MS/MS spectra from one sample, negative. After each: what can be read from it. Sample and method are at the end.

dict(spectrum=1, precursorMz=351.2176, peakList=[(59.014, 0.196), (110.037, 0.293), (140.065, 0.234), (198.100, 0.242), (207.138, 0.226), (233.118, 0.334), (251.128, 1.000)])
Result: Ion C20H31O5-, likely [M-H]- of C20H32O5; structure open. Energy setting: 27.5.

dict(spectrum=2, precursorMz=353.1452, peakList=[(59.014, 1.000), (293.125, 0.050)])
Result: Ion C14H25O10-, likely [M+CH3COO]- of C12H22O8; structure open. (p = 0.71). Energy setting: 27.5.
Assigned peaks: 293.125 = C12H21O8- (C2H4O2 lost); 59.014 = C2H3O2-

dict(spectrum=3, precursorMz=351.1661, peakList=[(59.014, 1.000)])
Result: Ion C15H27O9-, likely [M-H]- of C15H28O9; structure open. (p = 0.71). Energy setting: 27.5.
Assigned peaks: 59.014 = C2H3O2-

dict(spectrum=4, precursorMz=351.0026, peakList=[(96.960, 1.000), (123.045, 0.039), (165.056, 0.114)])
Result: Candidate ion formulas, none certain: C11H11O11S- (100% of fragment height). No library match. Energy setting: 27.5.

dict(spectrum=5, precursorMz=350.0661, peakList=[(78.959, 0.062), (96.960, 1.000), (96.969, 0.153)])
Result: Candidate ion formulas, none certain: C11H16N3O8S- (60% of fragment height). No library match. Energy setting: 27.5.

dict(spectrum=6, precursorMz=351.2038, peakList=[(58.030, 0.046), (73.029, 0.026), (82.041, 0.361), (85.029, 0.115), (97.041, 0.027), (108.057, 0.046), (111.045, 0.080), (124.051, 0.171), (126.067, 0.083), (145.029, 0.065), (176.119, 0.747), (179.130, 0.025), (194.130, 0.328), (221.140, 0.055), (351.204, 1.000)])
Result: Candidate ion formulas, none certain: C17H27N4O4- (94% of fragment height). Top candidate: [M-H]- of C17H28N4O4. If C17H27N4O4-: fragment formulas: 194.130 C10H16N3O-, 176.119 C10H14N3-, 145.029 C9H5O2-, 126.067 C5H8N3O-, 124.051 C5H6N3O-, 111.045 C6H7O2-, 108.057 C5H6N3-, 85.029 C4H5O2-, 82.041 C3H4N3-, 58.030 C2H4NO-. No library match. Energy setting: 27.5.

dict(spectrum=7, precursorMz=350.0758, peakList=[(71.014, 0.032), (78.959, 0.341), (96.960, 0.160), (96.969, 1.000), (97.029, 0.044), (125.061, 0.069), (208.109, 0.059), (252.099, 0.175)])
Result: Ion C11H17N3O8P-, likely [M-H]- of C11H18N3O8P; structure open. (p = 0.72). Energy setting: 27.5.
Assigned peaks: 252.099 = C11H14N3O4- (H3PO4 lost); 208.109 = C10H14N3O2-; 125.061 = C7H9O2-; 97.029 = C5H5O2-; 96.969 = H2O4P-; 78.959 = O3P-

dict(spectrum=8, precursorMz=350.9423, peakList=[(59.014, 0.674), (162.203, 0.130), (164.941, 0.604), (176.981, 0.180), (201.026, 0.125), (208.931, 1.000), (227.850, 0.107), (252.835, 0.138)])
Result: Likely inorganic or metal-containing ion. (p = 0.65). Energy setting: 27.5.

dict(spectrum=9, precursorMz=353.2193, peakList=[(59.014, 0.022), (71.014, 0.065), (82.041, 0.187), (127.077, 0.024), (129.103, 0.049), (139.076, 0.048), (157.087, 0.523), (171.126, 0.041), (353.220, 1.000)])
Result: Candidate ion formulas, none certain: C17H29N4O4- (72% of fragment height). If C17H29N4O4-: fragments: 171.126 C7H15N4O-, 157.087 C8H13O3-, 139.076 C8H11O2-, 129.103 C6H13N2O-, 127.077 C7H11O2-, 82.041 C3H4N3-, 71.014 C3H3O2-, 59.014 C2H3O2-. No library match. Energy setting: 27.5.

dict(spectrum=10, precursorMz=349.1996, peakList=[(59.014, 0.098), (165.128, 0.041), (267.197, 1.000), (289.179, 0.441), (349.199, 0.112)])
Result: Losses from the precursor: C2H4O2 to 289.179. Low-mass fragments fit 59.014 C2H3O2-. No confident formula. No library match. Energy setting: 27.5.

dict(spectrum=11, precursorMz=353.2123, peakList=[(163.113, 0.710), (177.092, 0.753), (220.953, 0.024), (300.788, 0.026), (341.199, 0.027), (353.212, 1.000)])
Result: Ion C23H29O3-, likely [M-H]- of C23H30O3; structure open. (p = 0.86). Energy setting: 27.5.
Assigned peaks: 353.212 = precursor; 177.092 = C11H13O2-; 163.113 = C11H15O-
Chance of each structure for C23H30O3 [M-H]-: 0.28 Cc1cc(C(C)(C)C)cc(Cc2cc(C(C)(C)C)cc(C=O)c2O)c1O; 0.72 none of these

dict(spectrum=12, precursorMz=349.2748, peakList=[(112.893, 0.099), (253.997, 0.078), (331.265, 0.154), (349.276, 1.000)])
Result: Ion C22H37O3-, likely [M-H]- of C22H38O3; structure open. Energy setting: 27.5.

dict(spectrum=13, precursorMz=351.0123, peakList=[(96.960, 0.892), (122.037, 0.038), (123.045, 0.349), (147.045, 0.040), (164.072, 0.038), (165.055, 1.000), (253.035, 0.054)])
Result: Low-mass fragments fit 123.045 C7H7O2-. Candidate ion formulas, none certain: C14H11N2O5S2- (94% of fragment height). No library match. Energy setting: 27.5.

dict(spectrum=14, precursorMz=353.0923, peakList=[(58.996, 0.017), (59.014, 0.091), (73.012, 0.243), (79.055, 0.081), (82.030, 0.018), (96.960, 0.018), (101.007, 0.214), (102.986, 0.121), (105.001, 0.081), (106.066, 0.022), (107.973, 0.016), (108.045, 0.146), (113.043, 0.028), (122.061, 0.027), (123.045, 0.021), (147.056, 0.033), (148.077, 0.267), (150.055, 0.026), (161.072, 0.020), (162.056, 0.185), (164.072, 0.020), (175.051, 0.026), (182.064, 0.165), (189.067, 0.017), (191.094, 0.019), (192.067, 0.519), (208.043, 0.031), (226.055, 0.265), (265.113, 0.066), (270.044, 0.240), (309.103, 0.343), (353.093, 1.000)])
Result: Losses from the precursor: CO2 to 309.103. Low-mass fragments fit 122.061 C7H8NO-, 108.045 C6H6NO-, 79.055 C6H7-, 59.014 C2H3O2-. Candidate ion formulas, none certain: C14H17N4O5S- (95% of fragment height). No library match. Energy setting: 27.5.

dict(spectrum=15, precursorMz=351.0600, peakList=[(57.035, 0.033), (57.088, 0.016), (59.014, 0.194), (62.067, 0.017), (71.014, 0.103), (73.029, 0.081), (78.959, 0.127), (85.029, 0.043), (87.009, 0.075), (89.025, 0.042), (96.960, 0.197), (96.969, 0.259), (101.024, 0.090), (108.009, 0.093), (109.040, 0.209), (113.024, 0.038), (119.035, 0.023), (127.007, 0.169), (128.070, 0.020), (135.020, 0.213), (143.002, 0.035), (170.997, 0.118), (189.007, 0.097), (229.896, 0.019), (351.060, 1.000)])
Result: Losses from the precursor: C6H10O5 to 189.007, C6H12O6 to 170.997. Low-mass fragments fit 113.024 C5H5O3-, 101.024 C4H5O3-, 89.025 C3H5O3-, 87.009 C3H3O3-, 85.029 C4H5O2-, 73.029 C3H5O2-, 71.014 C3H3O2-, 59.014 C2H3O2-, 57.035 C3H5O-. No confident formula. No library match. Energy setting: 27.5.

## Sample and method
Source given for the study: Selaginella moellendorffii
Acquired on: Q Exactive
Title: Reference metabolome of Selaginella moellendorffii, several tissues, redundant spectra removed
